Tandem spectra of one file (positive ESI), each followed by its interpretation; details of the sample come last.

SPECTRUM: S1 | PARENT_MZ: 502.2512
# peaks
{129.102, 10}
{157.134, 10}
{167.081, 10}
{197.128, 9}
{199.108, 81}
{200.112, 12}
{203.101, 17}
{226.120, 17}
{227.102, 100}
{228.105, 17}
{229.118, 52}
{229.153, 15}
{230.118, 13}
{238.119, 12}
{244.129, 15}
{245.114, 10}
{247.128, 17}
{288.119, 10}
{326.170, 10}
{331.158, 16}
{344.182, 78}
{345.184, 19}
C21H36N5O9+; most likely C21H35N5O9 as [M+H]+. No structure assigned. (p = 0.87). Retention 2.2 min.
Structure candidates for C21H35N5O9 [M+H]+, most likely first: CC(N)C(=O)NC(CO)C(=O)N1CCCC1C(=O)NC(CCC(=O)O)C(=O)NC(C(=O)O)C(C)C (in silico) 0.10 | none of these 0.90

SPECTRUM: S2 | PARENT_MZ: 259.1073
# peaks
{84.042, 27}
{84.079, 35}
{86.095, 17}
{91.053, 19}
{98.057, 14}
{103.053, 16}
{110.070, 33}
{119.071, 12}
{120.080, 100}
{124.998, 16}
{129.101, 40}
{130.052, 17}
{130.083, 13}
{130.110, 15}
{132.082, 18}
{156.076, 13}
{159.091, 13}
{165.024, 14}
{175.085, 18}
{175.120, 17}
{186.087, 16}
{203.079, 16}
The ion is C14H15N2O3+. This ion alone may not settle the call. Retention 2.2 min.

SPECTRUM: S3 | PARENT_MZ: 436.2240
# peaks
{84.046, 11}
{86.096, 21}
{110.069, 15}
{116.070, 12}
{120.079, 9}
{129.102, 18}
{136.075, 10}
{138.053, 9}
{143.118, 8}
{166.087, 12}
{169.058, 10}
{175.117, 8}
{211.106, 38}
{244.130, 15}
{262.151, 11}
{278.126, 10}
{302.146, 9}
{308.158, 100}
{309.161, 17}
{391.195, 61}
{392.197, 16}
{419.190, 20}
Low-mass fragments fit 116.070 C5H10NO2+, 86.096 C5H12N+, 84.046 C4H6NO+. Possible markers: 86.096 (leucine or isoleucine immonium). Retention 2.2 min.

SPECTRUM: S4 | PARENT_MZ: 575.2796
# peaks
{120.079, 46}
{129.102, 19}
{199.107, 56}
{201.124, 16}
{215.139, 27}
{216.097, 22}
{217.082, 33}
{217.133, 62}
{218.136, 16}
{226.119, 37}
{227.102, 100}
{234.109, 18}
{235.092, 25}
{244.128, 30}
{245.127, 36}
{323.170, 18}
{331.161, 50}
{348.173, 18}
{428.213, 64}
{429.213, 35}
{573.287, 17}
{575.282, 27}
Tentatively NC(=O)CCC(NC(=O)C1CCCN1C(=O)C1CCCN1C(=O)C(N)Cc1ccccc1)C(=O)NC(CO)C(=O)O or a related isomer (C27H38N6O8, [M+H]+). Likely class: Polypeptides. (p = 0.69). Retention 2.2 min.
Structure candidates for C27H38N6O8 [M+H]+, most likely first: NC(=O)CCC(NC(=O)C1CCCN1C(=O)C1CCCN1C(=O)C(N)Cc1ccccc1)C(=O)NC(CO)C(=O)O 0.69 | none of these 0.31

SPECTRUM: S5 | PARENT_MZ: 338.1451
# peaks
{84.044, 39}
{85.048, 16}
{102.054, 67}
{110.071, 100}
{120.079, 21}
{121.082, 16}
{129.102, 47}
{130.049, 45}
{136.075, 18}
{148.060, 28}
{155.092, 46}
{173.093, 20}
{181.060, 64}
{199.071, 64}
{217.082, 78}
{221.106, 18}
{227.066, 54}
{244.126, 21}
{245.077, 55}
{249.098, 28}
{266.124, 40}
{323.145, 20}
Low-mass fragments fit 102.054 C4H8NO2+. Retention 2.3 min.

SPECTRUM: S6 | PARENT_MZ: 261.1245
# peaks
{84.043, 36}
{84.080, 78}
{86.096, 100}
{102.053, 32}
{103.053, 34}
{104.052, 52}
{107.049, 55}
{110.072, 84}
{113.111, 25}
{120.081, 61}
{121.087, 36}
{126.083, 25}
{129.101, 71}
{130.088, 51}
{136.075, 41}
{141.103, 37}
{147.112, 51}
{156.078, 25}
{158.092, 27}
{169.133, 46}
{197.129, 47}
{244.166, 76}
Tentatively cyclo(tyrosyl-prolyl), O=C1NC(Cc2ccc(O)cc2)C(=O)N2CCCC12 or a related isomer (C14H16N2O3, [M+H]+). A better scan would help confirm this. (p = 0.63). Retention 2.3 min.
Structure candidates for C14H16N2O3 [M+H]+, most likely first: cyclo(tyrosyl-prolyl), O=C1NC(Cc2ccc(O)cc2)C(=O)N2CCCC12 0.63 | O=C1NC2CCCN(C2=O)C1Cc1ccc(O)cc1 0.03 | none of these 0.34

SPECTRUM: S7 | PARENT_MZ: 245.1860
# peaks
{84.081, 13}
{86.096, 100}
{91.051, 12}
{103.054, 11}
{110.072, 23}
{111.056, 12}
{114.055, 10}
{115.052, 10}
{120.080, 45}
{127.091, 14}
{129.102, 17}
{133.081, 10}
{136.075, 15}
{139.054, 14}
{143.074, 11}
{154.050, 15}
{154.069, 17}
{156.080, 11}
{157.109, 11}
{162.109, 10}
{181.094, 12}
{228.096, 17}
C12H25N2O3+; most likely C12H24N2O3 as [M+H]+. No structure assigned. Likely class: Carboxylic acids and derivatives. A better scan would help confirm this. (p = 0.76). Retention 2.4 min.

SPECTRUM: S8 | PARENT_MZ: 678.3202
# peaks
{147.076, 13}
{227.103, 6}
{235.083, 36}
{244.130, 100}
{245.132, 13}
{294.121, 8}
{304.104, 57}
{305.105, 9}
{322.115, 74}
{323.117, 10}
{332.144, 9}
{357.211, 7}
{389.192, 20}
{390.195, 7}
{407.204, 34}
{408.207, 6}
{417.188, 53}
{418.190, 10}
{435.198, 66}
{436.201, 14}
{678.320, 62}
Ion formula probably C29H44N9O10+. (p = 0.61). Retention 2.4 min.

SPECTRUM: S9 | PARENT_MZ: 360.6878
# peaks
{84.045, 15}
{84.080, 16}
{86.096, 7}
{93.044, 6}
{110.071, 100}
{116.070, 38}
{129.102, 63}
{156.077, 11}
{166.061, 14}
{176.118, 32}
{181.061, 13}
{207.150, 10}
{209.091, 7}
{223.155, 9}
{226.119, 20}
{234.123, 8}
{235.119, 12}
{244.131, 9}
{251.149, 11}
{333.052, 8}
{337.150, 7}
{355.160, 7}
Low-mass fragments fit 116.070 C5H10NO2+, 86.096 C5H12N+, 84.080 C5H10N+. Possible markers: 84.080 (lysine or pipecolate immonium). Retention 2.4 min.

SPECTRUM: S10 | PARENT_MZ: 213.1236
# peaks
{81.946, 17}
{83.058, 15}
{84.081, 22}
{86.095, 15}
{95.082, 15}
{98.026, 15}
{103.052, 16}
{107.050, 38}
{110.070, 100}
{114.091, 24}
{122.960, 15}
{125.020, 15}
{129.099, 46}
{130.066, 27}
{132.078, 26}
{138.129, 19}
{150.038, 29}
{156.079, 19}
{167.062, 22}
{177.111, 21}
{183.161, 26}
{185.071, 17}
Losses from the precursor: C5H7NO3 to 84.081. Low-mass fragments fit 138.129 C9H16N+, 84.081 C5H10N+. Possible markers: 84.081 (lysine or pipecolate immonium). Retention 2.5 min.

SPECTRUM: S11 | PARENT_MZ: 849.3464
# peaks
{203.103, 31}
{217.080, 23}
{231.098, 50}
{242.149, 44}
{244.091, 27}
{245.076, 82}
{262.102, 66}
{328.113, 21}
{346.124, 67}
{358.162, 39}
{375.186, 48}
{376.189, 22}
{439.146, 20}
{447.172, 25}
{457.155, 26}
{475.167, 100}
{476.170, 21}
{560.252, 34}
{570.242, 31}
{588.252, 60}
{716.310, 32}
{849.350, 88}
Ion formula probably C33H53N8O18+. (p = 0.67). Retention 2.5 min.

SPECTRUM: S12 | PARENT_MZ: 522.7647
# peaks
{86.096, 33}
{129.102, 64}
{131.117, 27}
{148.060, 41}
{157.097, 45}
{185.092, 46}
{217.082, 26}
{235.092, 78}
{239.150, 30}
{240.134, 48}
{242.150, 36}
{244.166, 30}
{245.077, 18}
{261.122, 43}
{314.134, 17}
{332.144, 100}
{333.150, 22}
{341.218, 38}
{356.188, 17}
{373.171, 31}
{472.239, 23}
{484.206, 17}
Low-mass fragments fit 86.096 C5H12N+. Possible markers: 86.096 (leucine or isoleucine immonium). Retention 2.5 min.

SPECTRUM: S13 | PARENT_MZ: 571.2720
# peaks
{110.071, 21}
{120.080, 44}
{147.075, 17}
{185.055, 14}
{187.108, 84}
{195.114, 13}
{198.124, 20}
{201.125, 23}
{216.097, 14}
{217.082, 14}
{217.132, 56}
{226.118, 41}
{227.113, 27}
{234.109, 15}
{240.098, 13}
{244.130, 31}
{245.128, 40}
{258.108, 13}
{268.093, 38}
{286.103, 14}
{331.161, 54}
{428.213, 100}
C24H39N6O10+; most likely C24H38N6O10 as [M+H]+. No structure assigned. A better scan would help confirm this. (p = 0.78). Retention 2.5 min.

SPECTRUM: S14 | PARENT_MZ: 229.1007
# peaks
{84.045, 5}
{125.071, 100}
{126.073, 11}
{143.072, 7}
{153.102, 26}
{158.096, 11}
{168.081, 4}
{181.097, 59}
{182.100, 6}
Losses from the precursor: CH4S to 181.097. Tentatively cyclo(methionylpropyl), CSCCC1NC(=O)C2CCCN2C1=O or a related isomer (C10H16N2O2S, [M+H]+). (p = 0.55). Retention 2.6 min.
Structure candidates for C10H16N2O2S [M+H]+, most likely first: cyclo(methionylpropyl), CSCCC1NC(=O)C2CCCN2C1=O 0.55 | none of these 0.45

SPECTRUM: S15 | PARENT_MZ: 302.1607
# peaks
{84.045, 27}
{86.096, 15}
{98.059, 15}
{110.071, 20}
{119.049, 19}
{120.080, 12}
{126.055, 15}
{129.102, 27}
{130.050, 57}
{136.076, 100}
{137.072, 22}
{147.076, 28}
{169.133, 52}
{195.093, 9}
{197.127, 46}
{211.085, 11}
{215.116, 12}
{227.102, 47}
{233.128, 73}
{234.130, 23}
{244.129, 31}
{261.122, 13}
Low-mass fragments fit 86.096 C5H12N+, 84.045 C4H6NO+. Possible markers: 86.096 (leucine or isoleucine immonium), 84.045 (glutamate or glutamine fragment). Retention 2.8 min.

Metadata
Source given for the study: environmental samples
Mass spectrometer: maXis
Preparation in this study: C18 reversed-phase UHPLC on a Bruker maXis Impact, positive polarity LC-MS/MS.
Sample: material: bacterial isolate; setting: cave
Study: Cave Bacteria Metabolic Profiling
